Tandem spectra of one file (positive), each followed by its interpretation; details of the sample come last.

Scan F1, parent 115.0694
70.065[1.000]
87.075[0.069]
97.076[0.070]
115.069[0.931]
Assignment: Best ion formula, uncertain: C4H8N3O+. The selected precursor is its M+1 isotope peak. It comes off at 1.7 min.

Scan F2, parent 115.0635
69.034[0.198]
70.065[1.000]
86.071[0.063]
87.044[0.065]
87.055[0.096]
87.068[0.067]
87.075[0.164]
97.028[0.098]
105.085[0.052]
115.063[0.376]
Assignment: Small ions: 87.044 C4H7O2+, 70.065 C4H8N+, 69.034 C4H5O+. Possible markers: 70.065 (proline immonium). It comes off at 1.8 min.

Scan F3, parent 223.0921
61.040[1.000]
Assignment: Best ion formula, uncertain: C7H15N2O6+. (p = 0.60). It comes off at 1.8 min.
Possible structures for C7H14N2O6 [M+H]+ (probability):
CN(CC(O)C(O)C(=O)C(O)CO)N=O (in silico) (0.10)
NC(=O)NC1OC(CO)C(O)C(O)C1O (0.06)
none of these (0.84)

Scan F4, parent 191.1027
74.060[0.106] (C3H8NO+)
84.045[0.042] (C4H6NO+)
88.039[0.074] (C3H6NO2+)
102.055[0.108] (C4H8NO2+ (C3H7NO2 lost))
112.039[0.049] (C5H6NO2+ (C2H9NO2 lost))
120.065[1.000] (C4H10NO3+ (C3H5NO lost))
130.050[0.181] (C5H8NO3+ (C2H7NO lost))
173.092[0.131] (C7H13N2O3+ (H2O lost))
191.102[0.049] (precursor)
Assignment: [M+H]+ of C7H14N2O4; a weak lead is alanyl-threonine, CC(N)C(=O)NC(C(=O)O)C(C)O or something close to it. Likely class: Carboxylic acids and derivatives. (p = 0.51). It comes off at 1.8 min.
Possible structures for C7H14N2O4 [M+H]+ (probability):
alanyl-threonine, CC(N)C(=O)NC(C(=O)O)C(C)O (0.51)
none of these (0.49)

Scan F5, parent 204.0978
60.045[0.398] (C2H6NO+)
76.039[0.340] (C2H6NO2+)
83.060[0.237] (C4H7N2+)
84.044[0.825] (C4H6NO+)
114.055[0.147] (C5H8NO2+ (C2H6N2O2 lost))
126.055[0.399] (C6H8NO2+ (CH6N2O2 lost))
144.065[0.195] (C6H10NO3+ (CH4N2O lost))
160.977[0.151]
186.089[1.000]
187.071[0.740] (C7H11N2O4+ (NH3 lost))
Assignment: The ion is C7H14N3O4+. Likely class: Carboxylic acids and derivatives. (p = 1.00). It comes off at 1.7 min.

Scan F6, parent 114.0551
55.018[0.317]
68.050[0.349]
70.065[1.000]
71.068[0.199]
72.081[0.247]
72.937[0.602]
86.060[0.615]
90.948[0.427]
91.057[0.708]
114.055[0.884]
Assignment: Likely formula C5H7NO2 ([M+H]+, ion C5H8NO2+). It comes off at 1.7 min.

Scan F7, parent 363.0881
56.050[0.123] (C3H6N+)
136.043[0.195] (C4H10NO2S+)
175.119[0.042]
182.048[1.000] (C5H12NO4S+)
Assignment: Best ion formula, uncertain: C10H23N2O8S2+. (p = 0.63). It comes off at 1.7 min.

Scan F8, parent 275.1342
83.060[0.112] (C4H7N2+)
84.044[0.380] (C4H6NO+)
129.066[0.175] (C5H9N2O2+)
130.050[0.189] (C5H8NO3+)
147.076[0.100] (C5H11N2O3+)
223.071[0.172]
240.098[0.289] (C10H14N3O4+ (H2O + NH3 lost))
241.082[0.483]
257.124[1.000] (C10H17N4O4+ (H2O lost))
258.108[0.358] (C10H16N3O5+ (NH3 lost))
Assignment: [M+H]+ of C10H18N4O5; a weak lead is H-Gln-Gln-OH, NC(=O)CCC(N)C(=O)NC(CCC(N)=O)C(=O)O or something close to it. Likely class: Carboxylic acids and derivatives. (p = 0.50). It comes off at 1.7 min.
Possible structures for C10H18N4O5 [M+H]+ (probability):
H-Gln-Gln-OH, NC(=O)CCC(N)C(=O)NC(CCC(N)=O)C(=O)O (0.42)
none of these (0.58)

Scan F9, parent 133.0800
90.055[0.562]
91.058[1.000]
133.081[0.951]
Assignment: The ion is C4H10N3O2+. The selected precursor is its M+1 isotope peak. It comes off at 1.9 min.

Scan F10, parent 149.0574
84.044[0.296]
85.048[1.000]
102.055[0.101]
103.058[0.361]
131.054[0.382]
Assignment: Small ions: 102.055 C4H8NO2+, 84.044 C4H6NO+. Possible markers: 84.044 (glutamate or glutamine fragment). It comes off at 1.6 min.

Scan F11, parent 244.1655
84.081[1.000] (C5H10N+)
101.107[0.264] (C5H13N2+)
116.071[0.105] (C5H10NO2+)
129.102[0.234] (C6H13N2O+)
147.113[0.172] (C6H15N2O2+ (C5H7NO lost))
180.065[0.133]
226.069[0.088]
226.155[0.126] (C11H20N3O2+ (H2O lost))
227.139[0.154] (C11H19N2O3+ (NH3 lost))
244.165[0.667] (precursor)
Assignment: [M+H]+ of C11H21N3O3; a weak lead is Lysylproline, NCCCCC(N)C(=O)N1CCCC1C(=O)O or something close to it. Likely class: Carboxylic acids and derivatives. (p = 0.65). It comes off at 1.9 min.
Possible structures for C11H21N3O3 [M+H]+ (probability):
Lysylproline, NCCCCC(N)C(=O)N1CCCC1C(=O)O (0.65)
none of these (0.35)

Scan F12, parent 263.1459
92.081[0.093]
97.028[0.057]
102.055[0.064] (C4H8NO2+)
132.077[1.000] (C4H10N3O2+)
134.045[0.053]
163.058[0.053]
181.068[0.154]
217.090[0.072]
227.073[0.186]
245.082[0.197]
Assignment: Best ion formula, uncertain: C8H19N6O4+. (p = 0.79). It comes off at 1.8 min.

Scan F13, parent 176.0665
70.065[0.174] (C4H8N+)
87.044[0.142] (C4H7O2+ (CH3N3O2 lost))
88.039[0.424] (C3H6NO2+ (C2H4N2O2 lost))
113.071[0.249]
131.045[0.171] (C4H7N2O3+ (CH3NO lost))
134.045[0.316] (C4H8NO4+ (CH2N2 lost))
140.071[0.160]
158.056[0.130] (C5H8N3O3+ (H2O lost))
159.076[0.604]
176.067[1.000] (precursor)
Assignment: Tentatively Guanidinosuccinate, N=C(N)NC(CC(=O)O)C(=O)O (C5H9N3O4, [M+H]+). Likely class: Carboxylic acids and derivatives. (p = 0.67). It comes off at 1.7 min.
Possible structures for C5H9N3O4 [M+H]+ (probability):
Guanidinosuccinate, N=C(N)NC(CC(=O)O)C(=O)O (0.67)
none of these (0.33)

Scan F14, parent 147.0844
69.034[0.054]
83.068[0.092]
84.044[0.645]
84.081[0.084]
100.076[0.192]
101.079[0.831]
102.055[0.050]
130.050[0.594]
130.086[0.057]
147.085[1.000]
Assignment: Likely formula C6H11NO3 ([M+H]+, ion C6H12NO3+). Likely class: Carboxylic acids and derivatives. The selected precursor is its M+1 isotope peak. (p = 0.92). It comes off at 1.7 min.

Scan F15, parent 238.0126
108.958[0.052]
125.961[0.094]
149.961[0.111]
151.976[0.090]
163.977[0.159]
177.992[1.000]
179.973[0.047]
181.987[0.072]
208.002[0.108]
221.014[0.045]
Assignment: Reads as inorganic or metal-containing ion. (p = 0.80). It comes off at 1.8 min.

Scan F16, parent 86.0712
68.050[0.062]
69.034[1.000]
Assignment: Best ion formula, uncertain: C3H8N3+. A better scan would help confirm this. It comes off at 1.8 min.

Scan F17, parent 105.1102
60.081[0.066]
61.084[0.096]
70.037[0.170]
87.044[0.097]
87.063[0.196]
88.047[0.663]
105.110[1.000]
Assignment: The ion is C5H14NO+. The selected precursor is its M+1 isotope peak. It comes off at 1.6 min.

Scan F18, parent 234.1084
60.045[0.172] (C2H6NO+)
84.044[0.080] (C4H6NO+)
131.082[1.000] (C5H11N2O2+)
144.065[0.112] (C6H10NO3+ (C2H6N2O2 lost))
147.076[0.216] (C5H11N2O3+ (C3H5NO2 lost))
156.065[0.268] (C7H10NO3+ (CH6N2O2 lost))
159.076[0.564] (C6H11N2O3+ (C2H5NO2 lost))
168.065[0.231]
198.076[0.066]
216.086[0.119]
Assignment: Likely formula C8H15N3O5 ([M+H]+, ion C8H16N3O5+). Likely class: Carboxylic acids and derivatives. (p = 0.83). It comes off at 1.9 min.
Possible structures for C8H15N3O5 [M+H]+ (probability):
Ser-Ala-Gly, CC(NC(=O)C(N)CO)C(=O)NCC(=O)O (0.38)
Ala-Ser-Gly, CC(N)C(=O)NC(CO)C(=O)NCC(=O)O (0.04)
none of these (0.58)

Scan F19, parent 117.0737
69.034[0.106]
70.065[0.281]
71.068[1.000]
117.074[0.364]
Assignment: The ion is C5H10NO2+. The selected precursor is its M+1 isotope peak. It comes off at 1.8 min.

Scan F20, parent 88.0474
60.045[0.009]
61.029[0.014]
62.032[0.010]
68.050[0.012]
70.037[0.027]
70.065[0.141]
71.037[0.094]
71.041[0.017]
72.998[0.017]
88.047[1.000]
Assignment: Neutral losses: H2O to 70.037. It comes off at 1.7 min.

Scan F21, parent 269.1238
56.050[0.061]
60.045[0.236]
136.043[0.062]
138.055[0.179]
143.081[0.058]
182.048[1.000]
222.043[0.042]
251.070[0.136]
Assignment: Tentative formulas, best first: C11H17N4O4+, score 0.67. Top candidate: [M+H]+ of C11H16N4O4. Under C11H17N4O4+: main product ions: 143.081 C6H11N2O2+, 138.055 C7H8NO2+, 60.045 C2H6NO+, 56.050 C3H6N+. It comes off at 1.8 min.

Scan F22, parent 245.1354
84.081[0.712] (C5H10N+)
85.084[0.495]
86.060[0.908] (C4H8NO+)
101.107[0.216] (C5H13N2+)
129.102[0.247] (C6H13N2O+)
130.105[0.193]
132.066[1.000] (C5H10NO3+)
132.076[0.254]
134.045[0.213]
228.141[0.172]
Assignment: Best ion formula, uncertain: C8H17N6O3+. This ion alone may not settle the call. (p = 0.72). It comes off at 1.8 min.

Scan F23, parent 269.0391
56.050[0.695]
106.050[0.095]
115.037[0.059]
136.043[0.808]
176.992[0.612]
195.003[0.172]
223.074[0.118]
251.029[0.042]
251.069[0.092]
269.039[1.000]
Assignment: The ion is C6H15NaO8P+. A better scan would help confirm this. It comes off at 1.7 min.

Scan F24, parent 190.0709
76.039[0.099] (C2H6NO2+)
84.044[0.083] (C4H6NO+)
88.039[0.133] (C3H6NO2+)
108.044[0.169] (C6H6NO+ (CH6O4 lost))
126.055[0.257] (C6H8NO2+ (CH2O2 + H2O lost))
130.050[0.108] (C5H8NO3+ (C2H4O2 lost))
144.065[0.180] (C6H10NO3+ (CH2O2 lost))
154.050[0.172] (C7H8NO3+ (2 H2O lost))
172.060[1.000] (C7H10NO4+ (H2O lost))
190.071[0.271] (precursor)
Assignment: Likely formula C7H11NO5 ([M+H]+, ion C7H12NO5+). (p = 0.82). It comes off at 1.6 min.

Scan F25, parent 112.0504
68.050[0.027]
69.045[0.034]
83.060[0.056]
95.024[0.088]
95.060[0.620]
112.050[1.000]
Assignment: The ion is C4H6N3O+. It comes off at 1.8 min.

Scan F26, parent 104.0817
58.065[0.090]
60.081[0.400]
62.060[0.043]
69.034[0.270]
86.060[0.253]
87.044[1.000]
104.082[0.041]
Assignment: The ion is C3H10N3O+. A better scan would help confirm this. It comes off at 1.7 min.

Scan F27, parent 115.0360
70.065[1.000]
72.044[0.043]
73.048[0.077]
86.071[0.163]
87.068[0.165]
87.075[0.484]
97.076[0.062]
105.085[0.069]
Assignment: Unknown. It comes off at 1.7 min.

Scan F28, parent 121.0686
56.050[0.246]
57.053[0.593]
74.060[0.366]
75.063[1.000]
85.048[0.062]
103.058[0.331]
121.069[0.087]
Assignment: The ion is C4H10NO3+. The selected precursor is its M+1 isotope peak. It comes off at 1.6 min.

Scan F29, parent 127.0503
53.039[0.184] (C4H5+ (CH2N2O2 lost))
55.018[0.127] (C3H3O+ (C2H4N2O lost))
69.034[0.429] (C4H5O+ (CH2N2O lost))
71.049[0.149] (C4H7O+ (CN2O lost))
81.034[0.605]
81.045[1.000] (C4H5N2+ (CH2O2 lost))
97.028[0.298]
99.044[0.177]
109.028[0.568]
127.050[0.463] (precursor)
Assignment: Likely formula C5H6N2O2 ([M+H]+, ion C5H7N2O2+). A better scan would help confirm this. (p = 0.84). It comes off at 1.9 min.
Possible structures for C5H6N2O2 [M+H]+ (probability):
4-imidazoleacetic acid, O=C(O)Cc1cnc[nH]1 (0.37)
4,5-dihydropyrimidine-4-carboxylic acid, O=C(O)C1CC=NC=N1 (0.06)
none of these (0.57)

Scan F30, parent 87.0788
53.002[0.094]
57.034[0.341] (C3H5O+ (C2H6 lost))
58.037[0.112]
59.050[0.319] (C3H7O+ (C2H4 lost))
69.034[1.000]
69.070[0.932] (C5H9+ (H2O lost))
70.037[0.273]
70.065[0.068]
75.044[0.121]
87.080[0.281] (precursor)
Assignment: Likely formula C5H10O ([M+H]+, ion C5H11O+). (p = 0.83). It comes off at 1.9 min.
Possible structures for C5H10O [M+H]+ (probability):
Pentanal, CCCCC=O (0.21)
Cyclopentanol, OC1CCCC1 (0.17)
Tetrahydropyran, C1CCOCC1 (0.11)
2-Methyltetrahydrofuran, CC1CCCO1 (0.05)
Isoprenol, C=C(C)CCO (0.04)
none of these (0.42)

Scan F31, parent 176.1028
70.065[0.289] (C4H8N+)
87.044[0.216] (C4H7O2+ (C2H7N3O lost))
88.039[0.527] (C3H6NO2+ (C3H8N2O lost))
113.071[0.400] (C5H9N2O+ (CH5NO2 lost))
115.087[0.136] (C5H11N2O+ (CH3NO2 lost))
131.045[0.220] (C4H7N2O3+ (C2H7N lost))
134.045[0.394]
140.071[0.235]
158.056[0.148]
159.076[1.000] (C6H11N2O3+ (NH3 lost))
Assignment: [M+H]+ of C6H13N3O3, probably Citrulline, NC(=O)NCCCC(N)C(=O)O. Likely class: Carboxylic acids and derivatives. A better scan would help confirm this. (p = 0.83). It comes off at 1.7 min.
Possible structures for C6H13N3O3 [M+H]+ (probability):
Citrulline, NC(=O)NCCCC(N)C(=O)O (0.83)
none of these (0.17)

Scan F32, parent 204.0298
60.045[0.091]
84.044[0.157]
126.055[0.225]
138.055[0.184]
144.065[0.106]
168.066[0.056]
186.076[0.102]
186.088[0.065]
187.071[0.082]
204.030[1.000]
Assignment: The ion is C5H11NNaO4S+. This ion alone may not settle the call. It comes off at 1.7 min.

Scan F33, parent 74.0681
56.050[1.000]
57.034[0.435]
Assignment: The ion is C4H9O+. The selected precursor is its M+1 isotope peak. It comes off at 1.6 min.

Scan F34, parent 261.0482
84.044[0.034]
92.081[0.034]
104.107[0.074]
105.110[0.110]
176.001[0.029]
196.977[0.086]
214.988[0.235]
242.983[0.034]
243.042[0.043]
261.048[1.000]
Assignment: Small ions: 84.044 C4H6NO+. It comes off at 1.7 min.

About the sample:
Sample origin: Homo sapiens
Method: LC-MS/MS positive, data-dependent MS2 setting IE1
Material: vaginal fluid
Data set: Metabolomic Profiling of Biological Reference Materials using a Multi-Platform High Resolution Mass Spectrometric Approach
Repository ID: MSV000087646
